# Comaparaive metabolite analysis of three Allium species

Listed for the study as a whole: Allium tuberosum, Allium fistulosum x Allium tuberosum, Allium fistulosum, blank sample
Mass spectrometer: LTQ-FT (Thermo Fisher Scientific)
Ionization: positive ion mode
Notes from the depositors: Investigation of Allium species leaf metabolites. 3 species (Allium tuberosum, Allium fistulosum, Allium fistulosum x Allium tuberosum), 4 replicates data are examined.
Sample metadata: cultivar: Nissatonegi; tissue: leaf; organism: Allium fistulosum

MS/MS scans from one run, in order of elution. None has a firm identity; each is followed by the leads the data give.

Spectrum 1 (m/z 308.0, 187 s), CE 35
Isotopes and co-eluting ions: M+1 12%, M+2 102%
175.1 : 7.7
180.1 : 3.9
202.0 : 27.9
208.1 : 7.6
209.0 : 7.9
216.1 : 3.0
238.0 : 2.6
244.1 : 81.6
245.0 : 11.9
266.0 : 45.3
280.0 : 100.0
Reads as inorganic or metal-containing ion. This scan alone may not settle the call.

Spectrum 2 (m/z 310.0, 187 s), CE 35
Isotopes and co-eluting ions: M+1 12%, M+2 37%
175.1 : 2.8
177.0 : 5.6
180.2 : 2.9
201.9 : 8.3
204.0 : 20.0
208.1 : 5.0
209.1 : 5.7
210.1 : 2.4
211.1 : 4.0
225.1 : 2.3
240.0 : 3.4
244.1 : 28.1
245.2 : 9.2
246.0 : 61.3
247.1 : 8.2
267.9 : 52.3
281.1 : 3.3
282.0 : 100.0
Reads as inorganic or metal-containing ion. This scan alone may not settle the call.

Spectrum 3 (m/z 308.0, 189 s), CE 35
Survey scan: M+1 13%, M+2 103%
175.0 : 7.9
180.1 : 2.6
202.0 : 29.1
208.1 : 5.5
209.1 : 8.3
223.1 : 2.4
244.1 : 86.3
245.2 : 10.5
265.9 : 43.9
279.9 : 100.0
Reads as inorganic or metal-containing ion. This scan alone may not settle the call.

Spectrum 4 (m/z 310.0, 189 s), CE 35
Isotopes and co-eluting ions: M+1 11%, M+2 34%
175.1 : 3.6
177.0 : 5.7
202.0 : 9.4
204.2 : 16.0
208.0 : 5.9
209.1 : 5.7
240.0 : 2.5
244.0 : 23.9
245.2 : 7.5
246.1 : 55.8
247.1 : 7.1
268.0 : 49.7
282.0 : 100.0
Reads as inorganic or metal-containing ion. This scan alone may not settle the call.

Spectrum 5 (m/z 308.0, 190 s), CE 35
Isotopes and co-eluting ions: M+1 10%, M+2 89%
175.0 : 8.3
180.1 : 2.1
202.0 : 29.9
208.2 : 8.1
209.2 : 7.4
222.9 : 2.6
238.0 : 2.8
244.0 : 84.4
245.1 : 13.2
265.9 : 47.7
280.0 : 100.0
Reads as inorganic or metal-containing ion. This scan alone may not settle the call.

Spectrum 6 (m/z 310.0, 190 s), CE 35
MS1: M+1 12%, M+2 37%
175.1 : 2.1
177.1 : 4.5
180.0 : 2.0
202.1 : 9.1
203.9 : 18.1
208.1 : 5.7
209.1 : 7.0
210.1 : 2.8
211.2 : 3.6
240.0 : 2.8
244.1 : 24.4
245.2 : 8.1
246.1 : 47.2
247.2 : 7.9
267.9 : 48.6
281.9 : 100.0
Reads as inorganic or metal-containing ion. This scan alone may not settle the call.

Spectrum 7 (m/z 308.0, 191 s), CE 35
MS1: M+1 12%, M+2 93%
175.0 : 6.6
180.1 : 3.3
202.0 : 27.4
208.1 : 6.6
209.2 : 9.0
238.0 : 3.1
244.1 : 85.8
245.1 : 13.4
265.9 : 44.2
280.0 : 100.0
Reads as inorganic or metal-containing ion. This scan alone may not settle the call.

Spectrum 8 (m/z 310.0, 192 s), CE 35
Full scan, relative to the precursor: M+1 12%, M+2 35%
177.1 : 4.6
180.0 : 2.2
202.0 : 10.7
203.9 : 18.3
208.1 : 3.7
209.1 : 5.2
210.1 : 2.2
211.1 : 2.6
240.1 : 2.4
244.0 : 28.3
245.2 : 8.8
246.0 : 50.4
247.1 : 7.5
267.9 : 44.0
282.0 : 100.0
Reads as inorganic or metal-containing ion.

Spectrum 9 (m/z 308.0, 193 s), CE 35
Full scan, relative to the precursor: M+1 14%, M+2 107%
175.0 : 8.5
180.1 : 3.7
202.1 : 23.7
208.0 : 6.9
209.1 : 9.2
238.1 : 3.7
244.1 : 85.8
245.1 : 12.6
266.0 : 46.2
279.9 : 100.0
Reads as inorganic or metal-containing ion. This scan alone may not settle the call.

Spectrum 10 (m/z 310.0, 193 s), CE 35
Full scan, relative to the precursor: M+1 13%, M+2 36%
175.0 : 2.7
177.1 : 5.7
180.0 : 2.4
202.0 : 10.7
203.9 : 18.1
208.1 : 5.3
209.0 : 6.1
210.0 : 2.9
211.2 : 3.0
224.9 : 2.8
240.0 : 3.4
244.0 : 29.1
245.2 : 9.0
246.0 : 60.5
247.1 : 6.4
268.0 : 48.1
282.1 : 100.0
Reads as inorganic or metal-containing ion. This scan alone may not settle the call.

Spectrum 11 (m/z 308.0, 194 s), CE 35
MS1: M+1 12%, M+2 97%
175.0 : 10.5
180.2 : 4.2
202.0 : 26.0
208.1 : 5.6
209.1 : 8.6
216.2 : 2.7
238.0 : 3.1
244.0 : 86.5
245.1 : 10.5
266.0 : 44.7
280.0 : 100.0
Reads as inorganic or metal-containing ion. This scan alone may not settle the call.

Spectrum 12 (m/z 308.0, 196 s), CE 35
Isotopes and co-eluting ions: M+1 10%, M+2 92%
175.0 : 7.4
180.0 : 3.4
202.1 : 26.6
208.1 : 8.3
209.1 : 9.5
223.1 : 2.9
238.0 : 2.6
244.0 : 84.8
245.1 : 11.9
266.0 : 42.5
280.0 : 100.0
Reads as inorganic or metal-containing ion. This scan alone may not settle the call.

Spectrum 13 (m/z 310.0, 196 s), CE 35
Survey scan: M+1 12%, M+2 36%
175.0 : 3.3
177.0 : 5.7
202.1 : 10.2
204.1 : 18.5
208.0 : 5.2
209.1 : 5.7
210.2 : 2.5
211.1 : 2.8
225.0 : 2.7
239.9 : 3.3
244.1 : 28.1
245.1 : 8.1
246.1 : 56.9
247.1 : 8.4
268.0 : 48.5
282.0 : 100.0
Reads as inorganic or metal-containing ion. This scan alone may not settle the call.

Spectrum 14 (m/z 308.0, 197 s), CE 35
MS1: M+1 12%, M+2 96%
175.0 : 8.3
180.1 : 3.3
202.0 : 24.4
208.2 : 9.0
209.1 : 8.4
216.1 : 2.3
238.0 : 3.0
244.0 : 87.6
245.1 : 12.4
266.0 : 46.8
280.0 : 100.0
Reads as inorganic or metal-containing ion. This scan alone may not settle the call.

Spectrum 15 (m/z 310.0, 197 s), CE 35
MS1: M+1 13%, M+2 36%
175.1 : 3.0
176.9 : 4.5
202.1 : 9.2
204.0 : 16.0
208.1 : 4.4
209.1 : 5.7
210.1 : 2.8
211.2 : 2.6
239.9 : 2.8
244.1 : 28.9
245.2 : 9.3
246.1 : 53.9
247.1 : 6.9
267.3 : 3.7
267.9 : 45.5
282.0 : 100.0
Reads as inorganic or metal-containing ion. This scan alone may not settle the call.

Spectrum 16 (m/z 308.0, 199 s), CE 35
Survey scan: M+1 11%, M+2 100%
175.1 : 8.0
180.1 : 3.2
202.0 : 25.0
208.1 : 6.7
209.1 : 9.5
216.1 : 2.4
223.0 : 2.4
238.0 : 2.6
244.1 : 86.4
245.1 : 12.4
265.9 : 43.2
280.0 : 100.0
Reads as inorganic or metal-containing ion. This scan alone may not settle the call.

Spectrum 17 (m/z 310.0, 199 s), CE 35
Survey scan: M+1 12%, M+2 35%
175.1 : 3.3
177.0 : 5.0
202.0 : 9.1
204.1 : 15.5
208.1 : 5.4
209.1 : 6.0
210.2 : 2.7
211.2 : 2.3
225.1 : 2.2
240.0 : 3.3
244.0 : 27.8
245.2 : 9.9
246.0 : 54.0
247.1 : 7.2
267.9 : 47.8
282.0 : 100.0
Reads as inorganic or metal-containing ion. This scan alone may not settle the call.

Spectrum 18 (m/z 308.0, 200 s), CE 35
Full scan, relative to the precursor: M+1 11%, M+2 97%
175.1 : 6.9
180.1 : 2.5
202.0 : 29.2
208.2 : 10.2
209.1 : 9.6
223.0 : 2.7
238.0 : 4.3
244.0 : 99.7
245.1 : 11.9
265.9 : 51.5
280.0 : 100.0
Reads as inorganic or metal-containing ion. This scan alone may not settle the call.

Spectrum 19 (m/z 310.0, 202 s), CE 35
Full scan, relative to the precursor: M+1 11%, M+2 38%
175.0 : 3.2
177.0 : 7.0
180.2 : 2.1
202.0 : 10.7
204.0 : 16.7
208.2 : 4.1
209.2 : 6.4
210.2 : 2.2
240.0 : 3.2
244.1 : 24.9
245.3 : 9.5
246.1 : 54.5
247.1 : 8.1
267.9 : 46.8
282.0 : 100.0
Reads as inorganic or metal-containing ion. This scan alone may not settle the call.

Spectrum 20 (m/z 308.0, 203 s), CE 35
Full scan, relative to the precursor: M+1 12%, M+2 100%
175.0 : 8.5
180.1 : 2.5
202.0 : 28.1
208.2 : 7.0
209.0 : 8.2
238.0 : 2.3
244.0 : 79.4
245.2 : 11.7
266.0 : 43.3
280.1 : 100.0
Reads as inorganic or metal-containing ion. This scan alone may not settle the call.

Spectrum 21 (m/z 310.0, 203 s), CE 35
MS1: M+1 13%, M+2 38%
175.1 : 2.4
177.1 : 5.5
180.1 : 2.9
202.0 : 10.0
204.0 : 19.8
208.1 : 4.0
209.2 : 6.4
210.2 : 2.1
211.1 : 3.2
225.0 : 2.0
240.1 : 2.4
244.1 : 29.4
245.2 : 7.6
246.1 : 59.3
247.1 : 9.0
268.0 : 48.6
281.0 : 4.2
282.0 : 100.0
Reads as inorganic or metal-containing ion. This scan alone may not settle the call.

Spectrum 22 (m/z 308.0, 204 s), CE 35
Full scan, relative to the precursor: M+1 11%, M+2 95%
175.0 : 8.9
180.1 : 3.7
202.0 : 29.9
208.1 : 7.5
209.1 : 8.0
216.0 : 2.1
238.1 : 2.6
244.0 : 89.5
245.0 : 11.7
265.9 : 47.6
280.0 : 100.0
Reads as inorganic or metal-containing ion. This scan alone may not settle the call.
